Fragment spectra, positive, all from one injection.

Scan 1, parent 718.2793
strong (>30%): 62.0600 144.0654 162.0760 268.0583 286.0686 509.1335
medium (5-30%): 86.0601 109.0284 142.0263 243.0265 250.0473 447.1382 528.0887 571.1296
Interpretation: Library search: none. No formula scored well. By mass alone: 162.0760 C6H12NO4+, 144.0654 C6H10NO3+, 109.0284 C6H5O2+, 86.0601 C4H8NO+, 62.0600 C2H8NO+.

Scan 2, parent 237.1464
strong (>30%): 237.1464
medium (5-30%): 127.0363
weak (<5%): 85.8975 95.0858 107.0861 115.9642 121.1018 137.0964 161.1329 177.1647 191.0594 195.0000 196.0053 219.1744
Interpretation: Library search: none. No formula scored well. By mass alone: 95.0858 C7H11+.

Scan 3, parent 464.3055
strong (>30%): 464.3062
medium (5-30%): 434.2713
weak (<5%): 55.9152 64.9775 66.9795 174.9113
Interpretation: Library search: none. Ranked ion formulas (unconfirmed): C32H38N3+, score 0.12.

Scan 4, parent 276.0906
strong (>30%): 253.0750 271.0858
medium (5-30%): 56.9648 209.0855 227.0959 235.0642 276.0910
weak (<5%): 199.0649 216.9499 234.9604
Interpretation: Likely metal adduct ion.

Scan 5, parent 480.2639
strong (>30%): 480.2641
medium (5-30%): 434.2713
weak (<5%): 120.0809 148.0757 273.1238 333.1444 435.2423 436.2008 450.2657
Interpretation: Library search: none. No formula scored well. Precursor loses CH3NO to 435.2423. By mass alone: 120.0809 C8H10N+.

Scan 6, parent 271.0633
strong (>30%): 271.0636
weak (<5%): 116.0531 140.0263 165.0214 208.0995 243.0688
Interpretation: [M+H]+ of C15H11ClN2O; best candidate, uncertain: Nordiazepam, OC1=Nc2ccc(Cl)cc2C(c2ccccc2)=NC1.
Ranked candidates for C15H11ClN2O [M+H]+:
Nordiazepam, OC1=Nc2ccc(Cl)cc2C(c2ccccc2)=NC1 56%
7-chloro-5-phenyl-1H-1,4-benzodiazepin-3-ol, OC1=CNc2ccc(Cl)cc2C(c2ccccc2)=N1 20%
6-chloro-3-phenyl-2H-quinoxaline-1-carbaldehyde, O=CN1CC(c2ccccc2)=Nc2cc(Cl)ccc21 8%
6-chloro-4-phenyl-1,2-dihydroquinazoline-2-carbaldehyde, O=CC1N=C(c2ccccc2)c2cc(Cl)ccc2N1 7%
other 9%
Peaks:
271.0636 C15H12ClN2O+ (precursor)
243.0688 C14H12ClN2+ (loss of CO)
208.0995 C14H12N2+•
165.0214 C8H6ClN2+
140.0263 C7H7ClN+

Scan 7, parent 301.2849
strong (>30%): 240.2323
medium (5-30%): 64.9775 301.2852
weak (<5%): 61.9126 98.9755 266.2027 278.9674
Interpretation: [M+H]+ of C17H36N2O2; a weak lead is lauramidopropyl dimethylamine oxide, CCCCCCCCCCCC(=O)NCCC[N+](C)(C)[O-] or something close to it.
Ranked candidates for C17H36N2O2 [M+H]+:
lauramidopropyl dimethylamine oxide, CCCCCCCCCCCC(=O)NCCC[N+](C)(C)[O-] 53%
N-[2-(2-hydroxyethylamino)ethyl]tridecanamide, CCCCCCCCCCCCC(=O)NCCNCCO 4%
other 43%
Peaks:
301.2852 C17H37N2O2+ (precursor)
240.2323 C15H30NO+ (loss of C2H7NO)

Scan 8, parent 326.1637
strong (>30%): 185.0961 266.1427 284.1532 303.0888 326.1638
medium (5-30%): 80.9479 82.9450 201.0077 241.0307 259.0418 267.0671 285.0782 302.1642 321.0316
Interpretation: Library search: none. No formula scored well. Precursor loses C2H2O to 284.1532, C2H4O2 to 266.1427.

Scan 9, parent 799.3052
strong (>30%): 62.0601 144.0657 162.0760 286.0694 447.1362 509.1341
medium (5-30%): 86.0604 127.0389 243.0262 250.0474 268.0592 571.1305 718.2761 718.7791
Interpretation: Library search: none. No formula scored well. By mass alone: 162.0760 C6H12NO4+, 144.0657 C6H10NO3+, 127.0389 C6H7O3+, 86.0604 C4H8NO+, 62.0601 C2H8NO+.

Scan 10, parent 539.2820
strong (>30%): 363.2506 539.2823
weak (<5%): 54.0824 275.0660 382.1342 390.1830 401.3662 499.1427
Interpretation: Best ion formula, uncertain: C26H44NaO10+.
Peaks:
539.2823 C26H44NaO10+ (precursor)
363.2506 C20H36NaO4+

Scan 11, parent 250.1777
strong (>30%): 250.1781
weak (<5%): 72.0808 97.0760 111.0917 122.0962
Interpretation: Composition C13H25NNaO2+; not identified further. Another ion of the same compound would help confirm this.

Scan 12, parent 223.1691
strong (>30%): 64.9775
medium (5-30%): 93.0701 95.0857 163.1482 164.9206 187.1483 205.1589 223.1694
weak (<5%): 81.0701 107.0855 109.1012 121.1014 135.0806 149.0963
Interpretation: Composition C14H23O2+; not identified further. Much of the strong signal is not assigned to this ion.

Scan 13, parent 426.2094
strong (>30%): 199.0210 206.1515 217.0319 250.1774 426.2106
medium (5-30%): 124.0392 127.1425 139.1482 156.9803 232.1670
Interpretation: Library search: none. Ranked ion formulas (unconfirmed): C19H33NNaO8+, score 0.60. Top candidate: [M+Na]+ of C19H33NO8. Assuming C19H33NNaO8+: fragments: 250.1774 C13H25NNaO2+, 232.1670 C13H23NNaO+, 217.0319 C6H10NaO7+, 206.1515 C11H21NNaO+, 199.0210 C6H8NaO6+, 139.1482 C10H19+, 124.0392 C6H6NO2+. Precursor loses C6H8O6 to 250.1774.

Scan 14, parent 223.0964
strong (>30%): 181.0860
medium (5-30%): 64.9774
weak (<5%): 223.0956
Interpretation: Best ion formula, uncertain: C12H15O4+. This spectrum alone may not be enough to confirm it.
Ranked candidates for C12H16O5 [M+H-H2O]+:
CMPF, CCCc1oc(CCC(=O)O)c(C(=O)O)c1C 30%
other 70%
Peaks:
223.0956 C12H15O4+ (precursor)
181.0860 C10H13O3+ (loss of C2H2O)

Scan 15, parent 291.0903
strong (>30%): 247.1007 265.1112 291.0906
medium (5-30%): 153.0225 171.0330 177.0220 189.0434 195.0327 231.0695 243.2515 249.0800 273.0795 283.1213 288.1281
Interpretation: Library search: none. No formula scored well. Precursor loses H2O to 273.0795, C2H2O to 249.0800, CO2 to 247.1007.
